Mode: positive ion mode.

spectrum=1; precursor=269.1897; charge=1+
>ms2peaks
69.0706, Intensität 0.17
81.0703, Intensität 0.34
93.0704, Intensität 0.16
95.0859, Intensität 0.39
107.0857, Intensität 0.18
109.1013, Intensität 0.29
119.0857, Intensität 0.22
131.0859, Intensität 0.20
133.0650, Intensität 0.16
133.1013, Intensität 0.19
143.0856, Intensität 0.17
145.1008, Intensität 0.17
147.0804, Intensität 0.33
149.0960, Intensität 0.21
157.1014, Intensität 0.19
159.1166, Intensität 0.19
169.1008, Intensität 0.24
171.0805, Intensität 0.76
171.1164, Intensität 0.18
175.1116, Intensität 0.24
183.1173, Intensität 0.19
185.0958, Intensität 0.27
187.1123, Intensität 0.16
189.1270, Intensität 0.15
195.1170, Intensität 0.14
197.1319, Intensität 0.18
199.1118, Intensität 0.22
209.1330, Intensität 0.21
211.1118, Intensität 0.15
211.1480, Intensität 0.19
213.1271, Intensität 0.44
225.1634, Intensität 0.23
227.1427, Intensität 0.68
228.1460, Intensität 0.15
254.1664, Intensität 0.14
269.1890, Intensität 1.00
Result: Losses from the precursor: C3H6 to 227.1427, C4H8 to 213.1271. Small ions: 157.1014 C12H13+, 143.0856 C11H11+, 119.0857 C9H11+, 109.1013 C8H13+, 107.0857 C8H11+, 95.0859 C7H11+, 93.0704 C7H9+, 81.0703 C6H9+. RT 512 s.

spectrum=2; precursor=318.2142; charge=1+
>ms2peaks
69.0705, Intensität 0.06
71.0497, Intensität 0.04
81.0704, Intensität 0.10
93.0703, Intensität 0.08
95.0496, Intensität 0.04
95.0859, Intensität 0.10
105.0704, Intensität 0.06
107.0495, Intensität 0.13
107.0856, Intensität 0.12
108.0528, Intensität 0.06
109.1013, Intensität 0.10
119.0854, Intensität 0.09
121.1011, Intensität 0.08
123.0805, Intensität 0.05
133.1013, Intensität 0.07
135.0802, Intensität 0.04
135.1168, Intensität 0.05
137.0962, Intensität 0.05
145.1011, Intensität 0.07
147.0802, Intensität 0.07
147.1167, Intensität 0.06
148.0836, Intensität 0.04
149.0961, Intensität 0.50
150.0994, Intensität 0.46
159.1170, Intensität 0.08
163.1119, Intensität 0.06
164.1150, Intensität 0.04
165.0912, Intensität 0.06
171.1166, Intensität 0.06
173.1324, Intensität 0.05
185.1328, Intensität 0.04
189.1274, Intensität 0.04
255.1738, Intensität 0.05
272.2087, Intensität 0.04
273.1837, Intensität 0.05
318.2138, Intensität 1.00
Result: Ion C20H29O3+, likely [M+H]+ of C20H28O3; structure open. Likely class: Prenol lipids. What was isolated is the M+1 isotope of that ion. RT 513 s.

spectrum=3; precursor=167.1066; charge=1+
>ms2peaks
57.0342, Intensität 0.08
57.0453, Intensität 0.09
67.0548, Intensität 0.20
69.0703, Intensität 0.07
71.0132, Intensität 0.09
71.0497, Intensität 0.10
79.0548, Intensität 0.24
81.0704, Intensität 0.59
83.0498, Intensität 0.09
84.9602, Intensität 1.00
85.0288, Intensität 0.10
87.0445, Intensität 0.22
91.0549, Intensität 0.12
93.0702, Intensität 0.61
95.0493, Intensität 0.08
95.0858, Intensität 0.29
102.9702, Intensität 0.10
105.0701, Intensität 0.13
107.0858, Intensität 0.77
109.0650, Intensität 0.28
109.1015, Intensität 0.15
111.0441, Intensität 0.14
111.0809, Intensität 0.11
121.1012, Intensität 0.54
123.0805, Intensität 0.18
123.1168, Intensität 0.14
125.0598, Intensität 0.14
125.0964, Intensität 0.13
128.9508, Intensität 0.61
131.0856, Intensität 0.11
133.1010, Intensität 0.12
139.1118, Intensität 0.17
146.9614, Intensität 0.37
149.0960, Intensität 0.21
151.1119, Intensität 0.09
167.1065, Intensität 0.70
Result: Ion C10H15O2+, likely [M+H]+ of C10H14O2; structure open. RT 515 s.
Assigned peaks: 167.1065: precursor; 139.1118: C9H15O+; 125.0964: C8H13O+; 125.0598: C7H9O2+; 123.1168: C9H15+; 111.0809: C7H11O+; 111.0441: C6H7O2+; 109.1015: C8H13+; 109.0650: C7H9O+; 107.0858: C8H11+; 105.0701: C8H9+; 95.0858: C7H11+; 95.0493: C6H7O+; 93.0702: C7H9+; 91.0549: C7H7+; 87.0445: C4H7O2+; 85.0288: C4H5O2+; 83.0498: C5H7O+; 81.0704: C6H9+; 79.0548: C6H7+; 71.0497: C4H7O+; 71.0132: C3H3O2+; 69.0703: C5H9+; 67.0548: C5H7+; 57.0342: C3H5O+

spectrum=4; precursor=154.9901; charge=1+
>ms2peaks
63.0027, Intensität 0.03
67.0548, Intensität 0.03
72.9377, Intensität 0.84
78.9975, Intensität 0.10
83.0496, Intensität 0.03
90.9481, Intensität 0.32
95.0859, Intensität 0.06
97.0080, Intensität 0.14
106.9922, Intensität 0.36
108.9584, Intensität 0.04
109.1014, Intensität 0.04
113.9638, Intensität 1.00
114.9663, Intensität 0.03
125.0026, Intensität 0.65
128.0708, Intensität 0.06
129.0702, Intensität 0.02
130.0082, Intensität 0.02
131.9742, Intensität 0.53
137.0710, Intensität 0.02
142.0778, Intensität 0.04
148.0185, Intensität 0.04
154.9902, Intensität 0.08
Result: Likely iron adduct ion: FeC4H7N2O+. RT 517 s.

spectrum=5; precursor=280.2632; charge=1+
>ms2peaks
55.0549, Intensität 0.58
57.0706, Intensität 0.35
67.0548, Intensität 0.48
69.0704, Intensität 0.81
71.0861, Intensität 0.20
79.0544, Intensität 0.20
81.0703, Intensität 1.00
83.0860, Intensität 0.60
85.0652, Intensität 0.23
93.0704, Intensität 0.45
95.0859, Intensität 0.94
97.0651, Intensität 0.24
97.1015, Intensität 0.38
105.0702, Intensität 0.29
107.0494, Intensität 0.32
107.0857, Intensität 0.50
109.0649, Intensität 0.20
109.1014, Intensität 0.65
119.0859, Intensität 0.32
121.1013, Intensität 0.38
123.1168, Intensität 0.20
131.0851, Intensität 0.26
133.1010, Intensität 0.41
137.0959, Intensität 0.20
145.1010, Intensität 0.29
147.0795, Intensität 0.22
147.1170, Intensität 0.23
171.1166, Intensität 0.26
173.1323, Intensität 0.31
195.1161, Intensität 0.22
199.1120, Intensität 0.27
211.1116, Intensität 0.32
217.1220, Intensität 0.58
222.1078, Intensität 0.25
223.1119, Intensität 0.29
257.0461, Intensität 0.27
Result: Tentative composition C18H34NO+. RT 518 s.
Assigned peaks: 147.1170: C11H15+; 137.0959: C9H13O+; 123.1168: C9H15+; 119.0859: C9H11+; 109.1014: C8H13+; 109.0649: C7H9O+; 107.0857: C8H11+; 107.0494: C7H7O+; 105.0702: C8H9+; 97.1015: C7H13+; 97.0651: C6H9O+; 95.0859: C7H11+; 93.0704: C7H9+; 85.0652: C5H9O+; 83.0860: C6H11+; 81.0703: C6H9+; 79.0544: C6H7+; 71.0861: C5H11+; 69.0704: C5H9+; 67.0548: C5H7+; 57.0706: C4H9+; 55.0549: C4H7+

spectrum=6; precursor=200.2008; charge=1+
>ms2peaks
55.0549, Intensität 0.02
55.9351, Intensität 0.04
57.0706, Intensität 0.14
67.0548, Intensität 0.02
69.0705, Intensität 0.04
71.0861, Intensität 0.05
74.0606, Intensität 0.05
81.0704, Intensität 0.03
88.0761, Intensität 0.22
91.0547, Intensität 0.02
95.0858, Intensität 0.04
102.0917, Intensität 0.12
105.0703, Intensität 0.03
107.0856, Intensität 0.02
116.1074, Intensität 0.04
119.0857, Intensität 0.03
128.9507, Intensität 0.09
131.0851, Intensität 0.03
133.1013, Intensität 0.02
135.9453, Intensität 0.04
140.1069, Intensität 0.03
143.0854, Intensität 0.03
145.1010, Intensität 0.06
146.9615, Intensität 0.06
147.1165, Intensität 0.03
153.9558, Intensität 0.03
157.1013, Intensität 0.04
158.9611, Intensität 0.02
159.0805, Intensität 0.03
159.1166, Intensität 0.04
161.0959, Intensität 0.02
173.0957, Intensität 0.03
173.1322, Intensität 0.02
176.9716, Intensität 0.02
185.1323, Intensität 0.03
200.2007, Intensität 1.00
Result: Ion C12H26NO+, likely [M+H]+ of C12H25NO; structure open. RT 519 s.

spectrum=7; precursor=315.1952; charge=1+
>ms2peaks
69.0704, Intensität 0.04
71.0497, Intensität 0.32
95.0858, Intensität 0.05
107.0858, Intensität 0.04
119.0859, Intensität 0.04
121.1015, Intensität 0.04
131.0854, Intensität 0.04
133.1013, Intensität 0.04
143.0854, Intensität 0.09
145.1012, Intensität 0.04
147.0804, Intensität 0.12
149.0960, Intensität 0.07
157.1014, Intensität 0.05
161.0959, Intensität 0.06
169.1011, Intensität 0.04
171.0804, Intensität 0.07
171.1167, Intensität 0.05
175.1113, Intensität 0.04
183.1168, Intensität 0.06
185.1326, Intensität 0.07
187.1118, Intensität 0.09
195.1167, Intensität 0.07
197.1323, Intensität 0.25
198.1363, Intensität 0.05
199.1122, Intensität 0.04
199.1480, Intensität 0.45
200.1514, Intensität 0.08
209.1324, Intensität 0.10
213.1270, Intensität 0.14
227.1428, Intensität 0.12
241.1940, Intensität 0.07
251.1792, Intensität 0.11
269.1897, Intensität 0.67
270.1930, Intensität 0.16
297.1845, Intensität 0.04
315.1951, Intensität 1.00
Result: Ion C20H27O3+, likely [M+H]+ of C20H26O3; structure open. RT 519 s.
Assigned peaks: 315.1951: precursor; 269.1897: C19H25O+; 251.1792: C19H23+; 227.1428: C16H19O+; 213.1270: C15H17O+; 209.1324: C16H17+; 199.1480: C15H19+; 199.1122: C14H15O+; 197.1323: C15H17+; 195.1167: C15H15+; 187.1118: C13H15O+; 185.1326: C14H17+; 183.1168: C14H15+; 175.1113: C12H15O+; 171.1167: C13H15+; 171.0804: C12H11O+; 169.1011: C13H13+; 161.0959: C11H13O+; 157.1014: C12H13+; 143.0854: C11H11+; 119.0859: C9H11+; 107.0858: C8H11+; 95.0858: C7H11+; 71.0497: C4H7O+; 69.0704: C5H9+

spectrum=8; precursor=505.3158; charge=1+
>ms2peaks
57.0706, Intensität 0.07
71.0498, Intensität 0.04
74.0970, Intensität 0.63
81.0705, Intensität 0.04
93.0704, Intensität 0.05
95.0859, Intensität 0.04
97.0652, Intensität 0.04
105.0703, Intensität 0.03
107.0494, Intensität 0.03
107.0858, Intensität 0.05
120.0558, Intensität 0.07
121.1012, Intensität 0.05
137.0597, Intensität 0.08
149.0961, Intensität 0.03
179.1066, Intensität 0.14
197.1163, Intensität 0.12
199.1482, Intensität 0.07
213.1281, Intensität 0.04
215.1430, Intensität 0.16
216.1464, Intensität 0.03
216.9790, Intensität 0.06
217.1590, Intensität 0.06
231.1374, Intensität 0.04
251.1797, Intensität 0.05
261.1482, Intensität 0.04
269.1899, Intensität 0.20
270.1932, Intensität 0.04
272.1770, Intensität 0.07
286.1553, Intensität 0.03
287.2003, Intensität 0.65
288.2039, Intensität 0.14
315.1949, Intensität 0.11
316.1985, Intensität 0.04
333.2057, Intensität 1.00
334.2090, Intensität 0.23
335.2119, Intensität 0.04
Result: Tentative composition C29H45O7+. The call may need more than this one scan. RT 520 s.
Assigned peaks: 333.2057: C20H29O4+; 287.2003: C19H27O2+; 269.1899: C19H25O+; 261.1482: C16H21O3+; 251.1797: C19H23+; 217.1590: C15H21O+; 215.1430: C15H19O+; 199.1482: C15H19+; 179.1066: C11H15O2+; 137.0597: C8H9O2+; 107.0858: C8H11+; 95.0859: C7H11+; 93.0704: C7H9+; 81.0705: C6H9+; 57.0706: C4H9+

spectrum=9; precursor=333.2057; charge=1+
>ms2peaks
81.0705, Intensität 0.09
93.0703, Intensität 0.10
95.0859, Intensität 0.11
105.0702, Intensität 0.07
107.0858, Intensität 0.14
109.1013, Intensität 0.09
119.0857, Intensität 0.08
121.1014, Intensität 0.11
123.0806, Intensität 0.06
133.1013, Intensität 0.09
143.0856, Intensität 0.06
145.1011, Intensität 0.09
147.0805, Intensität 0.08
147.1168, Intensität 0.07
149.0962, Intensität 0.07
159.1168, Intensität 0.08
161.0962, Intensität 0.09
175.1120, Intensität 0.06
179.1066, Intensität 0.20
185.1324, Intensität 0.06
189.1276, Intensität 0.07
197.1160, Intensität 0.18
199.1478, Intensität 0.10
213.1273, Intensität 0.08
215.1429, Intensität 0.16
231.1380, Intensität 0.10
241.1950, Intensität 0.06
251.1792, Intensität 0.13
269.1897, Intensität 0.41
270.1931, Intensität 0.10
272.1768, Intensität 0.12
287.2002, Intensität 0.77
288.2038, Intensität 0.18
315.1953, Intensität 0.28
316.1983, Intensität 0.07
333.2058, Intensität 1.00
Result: Ion C20H29O4+, likely [M+H]+ of C20H28O4; structure open. RT 520 s.
Assigned peaks: 333.2058: precursor; 315.1953: C20H27O3+; 272.1768: C18H24O2+•; 269.1897: C19H25O+; 251.1792: C19H23+; 241.1950: C18H25+; 231.1380: C15H19O2+; 215.1429: C15H19O+; 213.1273: C15H17O+; 199.1478: C15H19+; 189.1276: C13H17O+; 185.1324: C14H17+; 179.1066: C11H15O2+; 175.1120: C12H15O+; 161.0962: C11H13O+; 147.1168: C11H15+; 143.0856: C11H11+; 119.0857: C9H11+; 109.1013: C8H13+; 107.0858: C8H11+; 105.0702: C8H9+; 95.0859: C7H11+; 93.0703: C7H9+; 81.0705: C6H9+

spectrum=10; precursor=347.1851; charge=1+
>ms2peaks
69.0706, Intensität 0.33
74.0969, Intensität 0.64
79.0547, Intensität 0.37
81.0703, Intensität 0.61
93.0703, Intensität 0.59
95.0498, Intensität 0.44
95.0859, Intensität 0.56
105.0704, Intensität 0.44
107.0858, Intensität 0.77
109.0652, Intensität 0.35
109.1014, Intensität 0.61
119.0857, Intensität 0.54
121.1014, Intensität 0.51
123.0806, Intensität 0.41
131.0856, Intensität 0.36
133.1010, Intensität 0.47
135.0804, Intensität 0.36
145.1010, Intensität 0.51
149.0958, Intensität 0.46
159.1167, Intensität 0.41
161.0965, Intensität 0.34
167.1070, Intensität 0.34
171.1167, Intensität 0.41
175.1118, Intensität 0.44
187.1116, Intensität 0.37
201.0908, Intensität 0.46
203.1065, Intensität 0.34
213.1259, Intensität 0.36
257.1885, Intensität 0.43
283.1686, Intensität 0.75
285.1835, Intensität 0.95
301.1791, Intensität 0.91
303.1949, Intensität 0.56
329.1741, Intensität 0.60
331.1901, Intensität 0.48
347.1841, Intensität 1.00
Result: The ion is C20H27O5+. RT 520 s.
Assigned peaks: 347.1841: precursor; 203.1065: C13H15O2+; 201.0908: C13H13O2+; 187.1116: C13H15O+; 175.1118: C12H15O+; 171.1167: C13H15+; 167.1070: C10H15O2+; 161.0965: C11H13O+; 119.0857: C9H11+; 109.1014: C8H13+; 109.0652: C7H9O+; 107.0858: C8H11+; 105.0704: C8H9+; 95.0859: C7H11+; 95.0498: C6H7O+; 93.0703: C7H9+; 81.0703: C6H9+; 79.0547: C6H7+; 69.0706: C5H9+

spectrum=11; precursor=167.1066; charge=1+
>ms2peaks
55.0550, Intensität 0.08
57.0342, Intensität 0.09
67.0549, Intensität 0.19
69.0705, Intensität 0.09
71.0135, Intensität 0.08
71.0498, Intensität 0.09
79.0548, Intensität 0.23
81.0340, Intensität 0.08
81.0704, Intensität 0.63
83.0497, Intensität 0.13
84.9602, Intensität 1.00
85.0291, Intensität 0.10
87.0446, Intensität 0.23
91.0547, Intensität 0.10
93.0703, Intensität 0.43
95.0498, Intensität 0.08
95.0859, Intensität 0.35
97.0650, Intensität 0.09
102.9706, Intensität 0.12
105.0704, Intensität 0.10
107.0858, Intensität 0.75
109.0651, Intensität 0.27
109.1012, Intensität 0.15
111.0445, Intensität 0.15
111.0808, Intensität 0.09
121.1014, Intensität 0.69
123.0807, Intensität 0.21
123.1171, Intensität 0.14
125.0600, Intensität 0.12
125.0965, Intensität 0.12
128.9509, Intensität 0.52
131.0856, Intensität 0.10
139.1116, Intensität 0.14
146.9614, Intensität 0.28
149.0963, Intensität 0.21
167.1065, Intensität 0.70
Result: Ion C10H15O2+, likely [M+H]+ of C10H14O2; structure open. RT 521 s.
Assigned peaks: 167.1065: precursor; 139.1116: C9H15O+; 125.0965: C8H13O+; 125.0600: C7H9O2+; 123.1171: C9H15+; 111.0808: C7H11O+; 111.0445: C6H7O2+; 109.1012: C8H13+; 109.0651: C7H9O+; 107.0858: C8H11+; 105.0704: C8H9+; 97.0650: C6H9O+; 95.0859: C7H11+; 95.0498: C6H7O+; 93.0703: C7H9+; 91.0547: C7H7+; 87.0446: C4H7O2+; 85.0291: C4H5O2+; 83.0497: C5H7O+; 81.0704: C6H9+; 81.0340: C5H5O+; 79.0548: C6H7+; 71.0498: C4H7O+; 71.0135: C3H3O2+; 69.0705: C5H9+; 67.0549: C5H7+; 57.0342: C3H5O+; 55.0550: C4H7+

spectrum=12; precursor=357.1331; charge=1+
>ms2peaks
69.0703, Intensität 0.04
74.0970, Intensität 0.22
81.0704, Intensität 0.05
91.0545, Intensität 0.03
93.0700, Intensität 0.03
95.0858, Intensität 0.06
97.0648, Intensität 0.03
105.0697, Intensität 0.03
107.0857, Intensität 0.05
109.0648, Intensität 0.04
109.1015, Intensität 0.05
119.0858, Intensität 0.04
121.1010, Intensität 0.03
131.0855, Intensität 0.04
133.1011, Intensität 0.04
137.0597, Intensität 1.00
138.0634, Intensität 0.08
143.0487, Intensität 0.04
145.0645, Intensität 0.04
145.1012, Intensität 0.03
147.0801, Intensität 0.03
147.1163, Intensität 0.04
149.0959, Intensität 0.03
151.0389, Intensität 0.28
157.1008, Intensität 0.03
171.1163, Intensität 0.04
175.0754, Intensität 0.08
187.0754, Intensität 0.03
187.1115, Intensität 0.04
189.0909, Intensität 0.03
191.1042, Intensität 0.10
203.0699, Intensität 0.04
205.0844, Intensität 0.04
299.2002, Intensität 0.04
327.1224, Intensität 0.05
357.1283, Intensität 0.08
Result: Ion C20H21O6+, likely [M+H]+ of C20H20O6; structure open. RT 521 s.
Assigned peaks: 327.1224: C19H19O5+; 203.0699: C12H11O3+; 175.0754: C11H11O2+; 151.0389: C8H7O3+; 143.0487: C10H7O+; 137.0597: C8H9O2+; 119.0858: C9H11+; 109.1015: C8H13+; 107.0857: C8H11+; 95.0858: C7H11+; 81.0704: C6H9+
Possible structures (probability): Pluviatilol, COc1cc(C2OCC3C(c4ccc5c(c4)OCO5)OCC23)ccc1O as [M+H]+ (0.24); 6-hydroxypinoresinol, COc1cc(C2OCC3C2COC3(O)c2ccc(O)c(OC)c2)ccc1O as [M+H-H2O]+ (0.09); other (0.67)

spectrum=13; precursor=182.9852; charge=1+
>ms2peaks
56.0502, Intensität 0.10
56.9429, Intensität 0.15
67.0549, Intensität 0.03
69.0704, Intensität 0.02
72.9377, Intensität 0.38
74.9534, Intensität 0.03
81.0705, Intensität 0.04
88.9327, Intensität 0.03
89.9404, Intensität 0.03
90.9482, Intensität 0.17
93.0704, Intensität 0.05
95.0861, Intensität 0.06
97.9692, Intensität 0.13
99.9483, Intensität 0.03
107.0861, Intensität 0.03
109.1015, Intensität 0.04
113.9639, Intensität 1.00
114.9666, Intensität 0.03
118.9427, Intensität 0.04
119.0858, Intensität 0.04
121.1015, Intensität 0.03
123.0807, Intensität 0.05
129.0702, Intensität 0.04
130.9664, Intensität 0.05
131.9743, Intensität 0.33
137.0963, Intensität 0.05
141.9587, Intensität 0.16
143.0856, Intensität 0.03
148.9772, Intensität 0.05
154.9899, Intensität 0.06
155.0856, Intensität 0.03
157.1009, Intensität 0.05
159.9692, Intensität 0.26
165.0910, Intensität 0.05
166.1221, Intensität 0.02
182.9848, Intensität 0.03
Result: Likely inorganic or metal-containing ion. RT 521 s.

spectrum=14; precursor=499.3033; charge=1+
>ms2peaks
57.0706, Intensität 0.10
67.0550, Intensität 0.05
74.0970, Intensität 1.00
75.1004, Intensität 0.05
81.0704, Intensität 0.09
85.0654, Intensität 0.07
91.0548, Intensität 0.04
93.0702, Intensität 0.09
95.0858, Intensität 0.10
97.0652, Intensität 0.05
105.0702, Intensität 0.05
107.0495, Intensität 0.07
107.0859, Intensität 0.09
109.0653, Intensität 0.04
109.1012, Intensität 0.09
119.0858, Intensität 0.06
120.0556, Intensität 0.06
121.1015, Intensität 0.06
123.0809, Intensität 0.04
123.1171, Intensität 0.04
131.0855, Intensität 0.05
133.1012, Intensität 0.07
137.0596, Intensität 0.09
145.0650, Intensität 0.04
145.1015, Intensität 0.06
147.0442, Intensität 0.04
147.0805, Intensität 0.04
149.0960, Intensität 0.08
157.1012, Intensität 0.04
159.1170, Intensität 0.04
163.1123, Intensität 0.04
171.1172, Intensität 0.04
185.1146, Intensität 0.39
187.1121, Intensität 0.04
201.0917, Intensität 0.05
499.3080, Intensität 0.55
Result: Tentative composition C30H43O6+. This scan alone may not settle the call. Much of the strong signal is not assigned to this ion. RT 522 s.

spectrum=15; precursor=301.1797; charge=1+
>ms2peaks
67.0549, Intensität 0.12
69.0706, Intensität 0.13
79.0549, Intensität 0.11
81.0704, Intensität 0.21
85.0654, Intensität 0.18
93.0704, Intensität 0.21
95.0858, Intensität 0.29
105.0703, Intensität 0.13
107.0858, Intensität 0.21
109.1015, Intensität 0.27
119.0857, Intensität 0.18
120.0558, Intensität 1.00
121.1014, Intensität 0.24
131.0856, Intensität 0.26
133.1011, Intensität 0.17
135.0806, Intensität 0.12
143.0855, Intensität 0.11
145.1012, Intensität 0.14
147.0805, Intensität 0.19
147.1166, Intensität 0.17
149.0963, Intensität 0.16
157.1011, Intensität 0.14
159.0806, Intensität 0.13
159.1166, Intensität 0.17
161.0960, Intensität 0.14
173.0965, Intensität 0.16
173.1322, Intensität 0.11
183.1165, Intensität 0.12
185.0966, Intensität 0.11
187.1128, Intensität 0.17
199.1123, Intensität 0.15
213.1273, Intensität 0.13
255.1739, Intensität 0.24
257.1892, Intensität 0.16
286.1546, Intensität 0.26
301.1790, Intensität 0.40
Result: The ion is C19H25O3+. RT 522 s.
Assigned peaks: 301.1790: precursor; 213.1273: C15H17O+; 199.1123: C14H15O+; 187.1128: C13H15O+; 185.0966: C13H13O+; 183.1165: C14H15+; 173.1322: C13H17+; 173.0965: C12H13O+; 161.0960: C11H13O+; 159.0806: C11H11O+; 157.1011: C12H13+; 147.1166: C11H15+; 143.0855: C11H11+; 119.0857: C9H11+; 109.1015: C8H13+; 107.0858: C8H11+; 105.0703: C8H9+; 95.0858: C7H11+; 93.0704: C7H9+; 85.0654: C5H9O+; 81.0704: C6H9+; 79.0549: C6H7+; 69.0706: C5H9+; 67.0549: C5H7+

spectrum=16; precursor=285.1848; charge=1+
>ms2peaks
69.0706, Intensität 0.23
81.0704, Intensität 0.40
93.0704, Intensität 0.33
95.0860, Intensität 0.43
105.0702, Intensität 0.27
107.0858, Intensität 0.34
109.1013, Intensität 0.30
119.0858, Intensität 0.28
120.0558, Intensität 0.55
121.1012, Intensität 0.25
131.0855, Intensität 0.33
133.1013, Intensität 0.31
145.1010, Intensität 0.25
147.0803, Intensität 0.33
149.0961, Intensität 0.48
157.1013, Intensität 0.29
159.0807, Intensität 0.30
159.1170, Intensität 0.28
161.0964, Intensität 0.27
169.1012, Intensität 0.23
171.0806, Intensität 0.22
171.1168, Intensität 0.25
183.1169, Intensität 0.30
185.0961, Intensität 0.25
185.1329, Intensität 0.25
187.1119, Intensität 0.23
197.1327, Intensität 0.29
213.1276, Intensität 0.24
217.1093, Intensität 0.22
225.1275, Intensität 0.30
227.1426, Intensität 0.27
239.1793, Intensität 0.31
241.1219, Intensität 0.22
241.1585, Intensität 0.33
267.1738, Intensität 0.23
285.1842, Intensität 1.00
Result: The ion is C19H25O2+. RT 522 s.
Assigned peaks: 285.1842: precursor; 241.1585: C17H21O+; 241.1219: C16H17O2+; 239.1793: C18H23+; 227.1426: C16H19O+; 225.1275: C16H17O+; 213.1276: C15H17O+; 197.1327: C15H17+; 187.1119: C13H15O+; 185.1329: C14H17+; 185.0961: C13H13O+; 183.1169: C14H15+; 171.1168: C13H15+; 171.0806: C12H11O+; 169.1012: C13H13+; 161.0964: C11H13O+; 159.0807: C11H11O+; 157.1013: C12H13+; 119.0858: C9H11+; 109.1013: C8H13+; 107.0858: C8H11+; 105.0702: C8H9+; 95.0860: C7H11+; 93.0704: C7H9+; 81.0704: C6H9+; 69.0706: C5H9+

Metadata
Source given for the study: environmental samples
Acquired on: Q Exactive HF
Preparation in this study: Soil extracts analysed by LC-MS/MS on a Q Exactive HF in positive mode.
Setting: forest
Material: forest soil
Method: positive mode LC-MS/MS, Q Exactive HF
Project: Tuebingen Forest Soil Meta-Metabolome
Keywords: Soil, Meta-Metabolome
Accession: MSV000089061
